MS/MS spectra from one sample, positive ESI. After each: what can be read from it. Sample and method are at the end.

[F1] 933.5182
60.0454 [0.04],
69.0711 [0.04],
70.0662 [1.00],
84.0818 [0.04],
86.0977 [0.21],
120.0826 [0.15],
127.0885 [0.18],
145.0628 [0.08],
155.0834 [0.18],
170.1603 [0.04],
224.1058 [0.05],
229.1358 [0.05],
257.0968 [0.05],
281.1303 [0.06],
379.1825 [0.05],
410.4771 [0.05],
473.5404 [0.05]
By mass alone: 86.0977 C5H12N+, 70.0662 C4H8N+. Retention 280 s.

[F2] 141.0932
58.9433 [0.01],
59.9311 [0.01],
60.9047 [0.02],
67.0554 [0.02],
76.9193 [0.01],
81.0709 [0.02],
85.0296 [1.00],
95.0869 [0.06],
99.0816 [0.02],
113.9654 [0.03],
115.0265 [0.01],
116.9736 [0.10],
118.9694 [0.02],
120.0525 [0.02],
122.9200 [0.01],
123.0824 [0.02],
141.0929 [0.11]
Precursor loses C4H8 to 85.0296. By mass alone: 95.0869 C7H11+, 85.0296 C4H5O2+. Retention 287 s.

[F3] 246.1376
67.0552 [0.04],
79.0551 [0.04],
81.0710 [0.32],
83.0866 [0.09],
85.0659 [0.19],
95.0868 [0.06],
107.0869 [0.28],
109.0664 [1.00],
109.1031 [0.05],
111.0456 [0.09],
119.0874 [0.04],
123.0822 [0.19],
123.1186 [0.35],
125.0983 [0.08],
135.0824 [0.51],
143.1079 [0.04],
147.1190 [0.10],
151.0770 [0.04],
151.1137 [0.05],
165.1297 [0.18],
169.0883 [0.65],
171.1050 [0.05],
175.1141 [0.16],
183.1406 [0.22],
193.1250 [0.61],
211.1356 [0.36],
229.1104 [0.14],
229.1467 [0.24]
Precursor loses NH3 to 229.1104. By mass alone: 123.1186 C9H15+, 123.0822 C8H11O+, 111.0456 C6H7O2+, 109.0664 C7H9O+, 107.0869 C8H11+, 95.0868 C7H11+, 83.0866 C6H11+, 81.0710 C6H9+. Retention 288 s.

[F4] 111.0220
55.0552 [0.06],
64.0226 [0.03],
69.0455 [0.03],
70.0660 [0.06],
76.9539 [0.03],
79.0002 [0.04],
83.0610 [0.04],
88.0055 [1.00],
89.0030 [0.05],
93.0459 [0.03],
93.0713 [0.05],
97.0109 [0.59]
Unassigned. Retention 305 s.

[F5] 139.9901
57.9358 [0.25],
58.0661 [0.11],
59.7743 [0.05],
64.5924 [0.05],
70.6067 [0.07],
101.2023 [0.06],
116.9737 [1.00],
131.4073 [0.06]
Likely inorganic or metal-containing ion. Retention 308 s.

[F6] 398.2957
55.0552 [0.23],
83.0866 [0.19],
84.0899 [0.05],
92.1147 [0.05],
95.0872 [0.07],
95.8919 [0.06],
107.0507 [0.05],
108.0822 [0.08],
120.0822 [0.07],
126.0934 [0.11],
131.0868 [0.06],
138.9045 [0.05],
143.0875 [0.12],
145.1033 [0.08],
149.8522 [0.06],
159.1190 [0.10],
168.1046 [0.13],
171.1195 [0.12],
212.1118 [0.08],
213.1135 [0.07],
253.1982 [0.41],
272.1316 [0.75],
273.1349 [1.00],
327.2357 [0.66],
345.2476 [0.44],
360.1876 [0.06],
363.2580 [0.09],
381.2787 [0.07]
By mass alone: 108.0822 C7H10N+, 95.0872 C7H11+, 83.0866 C6H11+, 55.0552 C4H7+. Retention 347 s.

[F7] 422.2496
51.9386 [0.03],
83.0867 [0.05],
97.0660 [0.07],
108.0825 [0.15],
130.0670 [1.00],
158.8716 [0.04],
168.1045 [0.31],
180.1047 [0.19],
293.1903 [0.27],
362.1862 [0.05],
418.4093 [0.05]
By mass alone: 108.0825 C7H10N+, 83.0867 C6H11+. Retention 358 s.

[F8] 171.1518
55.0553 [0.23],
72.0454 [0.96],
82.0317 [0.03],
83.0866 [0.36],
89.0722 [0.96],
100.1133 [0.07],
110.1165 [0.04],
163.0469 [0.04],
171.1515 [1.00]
By mass alone: 100.1133 C6H14N+, 89.0722 C3H9N2O+, 83.0866 C6H11+, 72.0454 C3H6NO+, 55.0553 C4H7+. Retention 392 s.

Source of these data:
Species: Mus musculus
MS platform: Q Exactive
Dataset: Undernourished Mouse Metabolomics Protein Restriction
Tags: mouse fecal metabolome, undernourished mice
Accession: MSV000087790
